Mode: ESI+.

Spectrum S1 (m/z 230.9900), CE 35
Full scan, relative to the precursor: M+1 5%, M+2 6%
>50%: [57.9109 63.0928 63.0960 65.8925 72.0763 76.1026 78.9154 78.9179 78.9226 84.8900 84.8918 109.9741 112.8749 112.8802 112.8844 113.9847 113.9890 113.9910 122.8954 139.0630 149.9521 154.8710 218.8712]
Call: Reads as inorganic or metal-containing ion. (p = 0.65). RT = 14.8 min

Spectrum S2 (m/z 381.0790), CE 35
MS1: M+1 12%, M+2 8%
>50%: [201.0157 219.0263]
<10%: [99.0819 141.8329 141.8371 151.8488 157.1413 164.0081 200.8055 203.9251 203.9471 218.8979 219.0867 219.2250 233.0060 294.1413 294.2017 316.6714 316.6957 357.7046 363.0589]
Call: Ion formula probably C12H22KO11+. This ion alone may not settle the call. (p = 0.86). RT = 15.4 min.
Fragment ions: m/z 219.0263 C6H12KO6+; m/z 201.0157 C6H10KO5+

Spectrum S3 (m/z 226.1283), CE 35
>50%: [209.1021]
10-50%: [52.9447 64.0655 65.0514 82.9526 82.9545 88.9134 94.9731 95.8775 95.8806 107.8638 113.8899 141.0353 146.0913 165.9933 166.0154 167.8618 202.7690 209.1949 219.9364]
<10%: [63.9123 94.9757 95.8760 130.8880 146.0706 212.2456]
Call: Ion formula probably C8H20NO6+. Some main peaks are unassigned, so the spectrum may be mixed. RT = 15.9 min

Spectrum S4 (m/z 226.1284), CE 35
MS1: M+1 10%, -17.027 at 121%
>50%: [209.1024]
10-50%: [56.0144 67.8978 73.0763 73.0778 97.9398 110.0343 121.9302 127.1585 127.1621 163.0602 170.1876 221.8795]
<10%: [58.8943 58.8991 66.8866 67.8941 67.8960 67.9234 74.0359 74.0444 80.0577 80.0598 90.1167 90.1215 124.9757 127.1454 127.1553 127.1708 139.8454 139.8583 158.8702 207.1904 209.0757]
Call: Ion formula probably C8H20NO6+. RT = 16.6 min

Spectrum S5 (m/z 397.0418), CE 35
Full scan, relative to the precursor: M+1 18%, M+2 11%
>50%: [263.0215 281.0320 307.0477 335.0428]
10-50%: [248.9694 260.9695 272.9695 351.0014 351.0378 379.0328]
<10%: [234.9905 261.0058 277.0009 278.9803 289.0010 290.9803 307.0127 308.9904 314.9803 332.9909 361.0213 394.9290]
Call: Losses from the precursor: CH2O2 to 351.0378, C2H6O to 351.0014. Ranked ion formulas (unconfirmed): C13H17O12S+ (score 0.40, explains 95%). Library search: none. RT = 16.7 min

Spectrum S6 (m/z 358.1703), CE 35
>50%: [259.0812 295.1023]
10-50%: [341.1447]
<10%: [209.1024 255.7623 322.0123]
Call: Ion formula probably C13H28NO10+. Class: Organooxygen compounds. (p = 0.69). RT = 17.0 min.
Fragment ions: m/z 341.1447 C13H25O10+ (NH3 lost); m/z 295.1023 C11H19O9+ (C2H9NO lost); m/z 259.0812 C11H15O7+ (C2H13NO3 lost); m/z 209.1024 C8H17O6+

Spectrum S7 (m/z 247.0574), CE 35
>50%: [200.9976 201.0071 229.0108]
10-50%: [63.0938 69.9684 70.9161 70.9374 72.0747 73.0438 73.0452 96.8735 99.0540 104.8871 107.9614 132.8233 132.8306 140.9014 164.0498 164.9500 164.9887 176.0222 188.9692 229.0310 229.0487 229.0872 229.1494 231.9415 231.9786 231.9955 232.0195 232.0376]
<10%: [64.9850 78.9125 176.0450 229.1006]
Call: Ion formula probably C8H16KO6+. This ion alone may not settle the call. Some main peaks are unassigned, so the spectrum may be mixed. RT = 17.4 min

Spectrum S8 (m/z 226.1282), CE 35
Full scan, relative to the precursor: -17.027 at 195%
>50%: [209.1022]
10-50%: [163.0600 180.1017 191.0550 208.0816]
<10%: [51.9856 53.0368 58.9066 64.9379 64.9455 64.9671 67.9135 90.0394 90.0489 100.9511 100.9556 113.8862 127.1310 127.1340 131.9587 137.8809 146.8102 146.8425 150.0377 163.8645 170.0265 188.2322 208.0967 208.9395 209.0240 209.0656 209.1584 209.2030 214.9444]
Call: Ion formula probably C8H20NO6+. (p = 0.57). RT = 17.7 min.
Fragment ions: m/z 209.1022 C8H17O6+ (NH3 lost); m/z 163.0600 C6H11O5+ (C2H9NO lost)

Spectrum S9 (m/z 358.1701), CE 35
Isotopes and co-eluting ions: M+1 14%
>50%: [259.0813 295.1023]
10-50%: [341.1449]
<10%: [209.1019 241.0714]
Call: Ion formula probably C13H28NO10+. Class: Organooxygen compounds. (p = 0.69). RT = 17.9 min.
Fragment ions: m/z 341.1449 C13H25O10+ (NH3 lost); m/z 295.1023 C11H19O9+ (C2H9NO lost); m/z 259.0813 C11H15O7+ (C2H13NO3 lost); m/z 209.1019 C8H17O6+

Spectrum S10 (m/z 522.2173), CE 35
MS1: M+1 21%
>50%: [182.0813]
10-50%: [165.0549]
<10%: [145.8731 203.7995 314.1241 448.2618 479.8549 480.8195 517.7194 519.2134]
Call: Ranked ion formulas (unconfirmed): C22H36NO13+ (score 0.56, explains 38%). If right, neutral C22H32O13, [M+NH4]+. If C22H36NO13+: assigned ions: 314.1241 C14H20NO7+, 182.0813 C9H12NO3+, 165.0549 C9H9O3+. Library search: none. RT = 17.9 min

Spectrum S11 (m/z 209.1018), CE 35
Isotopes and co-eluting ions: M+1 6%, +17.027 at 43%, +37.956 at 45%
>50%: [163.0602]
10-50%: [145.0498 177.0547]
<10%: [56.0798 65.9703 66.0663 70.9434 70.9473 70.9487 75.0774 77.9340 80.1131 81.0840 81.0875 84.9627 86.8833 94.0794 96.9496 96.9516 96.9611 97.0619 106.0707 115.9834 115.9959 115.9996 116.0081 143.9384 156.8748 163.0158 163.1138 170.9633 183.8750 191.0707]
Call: Likely formula C8H16O6 ([M+H]+, ion C8H17O6+). (p = 0.80). RT = 18.2 min.
Fragment ions: m/z 163.0602 C6H11O5+ (C2H6O lost); m/z 145.0498 C6H9O4+ (C2H8O2 lost)
Structure candidates for C8H16O6 [M+H]+, most likely first: 0.38 Eleutheroside C, CCOC1OC(CO)C(O)C(O)C1O; 0.05 Ethyl alpha-fructofuranoside, CCOC1(CO)OC(CO)C(O)C1O; 0.57 none of these

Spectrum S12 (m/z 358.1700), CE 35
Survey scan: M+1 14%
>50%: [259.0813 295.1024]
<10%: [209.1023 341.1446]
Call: Ion formula probably C13H28NO10+. Class: Organooxygen compounds. (p = 0.69). RT = 18.8 min.
Fragment ions: m/z 341.1446 C13H25O10+ (NH3 lost); m/z 295.1024 C11H19O9+ (C2H9NO lost); m/z 259.0813 C11H15O7+ (C2H13NO3 lost); m/z 209.1023 C8H17O6+

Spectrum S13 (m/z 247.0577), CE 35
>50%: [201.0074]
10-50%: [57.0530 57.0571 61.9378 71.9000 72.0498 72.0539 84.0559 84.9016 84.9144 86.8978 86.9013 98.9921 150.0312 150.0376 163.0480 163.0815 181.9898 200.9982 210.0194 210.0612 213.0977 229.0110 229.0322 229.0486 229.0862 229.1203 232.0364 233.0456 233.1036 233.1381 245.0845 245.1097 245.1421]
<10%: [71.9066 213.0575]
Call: Ion formula probably C8H16KO6+. This ion alone may not settle the call. Some main peaks are unassigned, so the spectrum may be mixed. RT = 19.5 min

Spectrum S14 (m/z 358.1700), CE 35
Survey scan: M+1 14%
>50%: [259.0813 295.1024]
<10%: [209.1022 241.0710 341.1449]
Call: Ion formula probably C13H28NO10+. Class: Organooxygen compounds. (p = 0.69). RT = 19.7 min.
Fragment ions: m/z 341.1449 C13H25O10+ (NH3 lost); m/z 295.1024 C11H19O9+ (C2H9NO lost); m/z 259.0813 C11H15O7+ (C2H13NO3 lost); m/z 209.1022 C8H17O6+

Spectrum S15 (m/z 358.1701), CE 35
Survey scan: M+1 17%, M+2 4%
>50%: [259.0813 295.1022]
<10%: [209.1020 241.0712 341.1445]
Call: Ion formula probably C13H28NO10+. Class: Organooxygen compounds. (p = 0.69). RT = 20.5 min.
Fragment ions: m/z 341.1445 C13H25O10+ (NH3 lost); m/z 295.1022 C11H19O9+ (C2H9NO lost); m/z 259.0813 C11H15O7+ (C2H13NO3 lost); m/z 209.1020 C8H17O6+

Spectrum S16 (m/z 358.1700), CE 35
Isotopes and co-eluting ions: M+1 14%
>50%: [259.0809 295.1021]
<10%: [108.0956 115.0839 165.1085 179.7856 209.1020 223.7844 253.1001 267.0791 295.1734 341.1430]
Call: Ion formula probably C13H28NO10+. Class: Organooxygen compounds. (p = 0.69). RT = 21.6 min.
Fragment ions: m/z 341.1430 C13H25O10+ (NH3 lost); m/z 295.1021 C11H19O9+ (C2H9NO lost); m/z 259.0809 C11H15O7+ (C2H13NO3 lost); m/z 209.1020 C8H17O6+

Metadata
Listed for the study as a whole: Petroselinum crispum, blank sample
Mass spectrometer: LTQ-FT (Thermo Fisher Scientific)
Sample metadata: cultivar: Paramount; tissue: shoot; treatment: cultivation shelf grown; organism: Petroselinum crispum
Dataset: LC-MS analysis of parsley
